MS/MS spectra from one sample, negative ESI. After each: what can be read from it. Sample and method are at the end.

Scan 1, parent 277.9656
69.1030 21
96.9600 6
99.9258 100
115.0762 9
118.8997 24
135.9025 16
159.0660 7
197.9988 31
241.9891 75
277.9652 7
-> Neutral losses: HCl to 241.9891, HPO3 to 197.9988.

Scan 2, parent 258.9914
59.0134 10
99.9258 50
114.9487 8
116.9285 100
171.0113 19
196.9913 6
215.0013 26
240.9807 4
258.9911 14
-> Neutral losses: CO2 to 215.0013.

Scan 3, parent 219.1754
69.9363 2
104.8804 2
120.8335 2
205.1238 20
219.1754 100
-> Best ion formula, uncertain: C15H23O-.

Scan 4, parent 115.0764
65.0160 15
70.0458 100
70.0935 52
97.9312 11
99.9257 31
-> Composition C6H11O2-; not identified further. Much of the strong signal is not assigned to this ion.

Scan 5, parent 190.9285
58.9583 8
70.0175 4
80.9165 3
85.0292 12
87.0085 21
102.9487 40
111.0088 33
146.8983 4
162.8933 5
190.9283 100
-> Reads as inorganic or metal-containing ion. Confidence 0.80.

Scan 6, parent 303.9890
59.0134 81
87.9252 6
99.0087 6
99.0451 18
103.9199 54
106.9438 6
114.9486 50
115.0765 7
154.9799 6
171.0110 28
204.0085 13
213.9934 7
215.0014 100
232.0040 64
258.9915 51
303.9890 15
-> Candidate ion formulas, none certain: C8H8N3O6P2- 0.10.

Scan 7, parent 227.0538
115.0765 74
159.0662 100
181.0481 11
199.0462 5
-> Neutral losses: CH2O2 to 181.0481.

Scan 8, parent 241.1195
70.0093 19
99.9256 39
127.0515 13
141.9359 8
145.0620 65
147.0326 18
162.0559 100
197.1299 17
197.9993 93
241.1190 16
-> Neutral losses: CO2 to 197.1299.
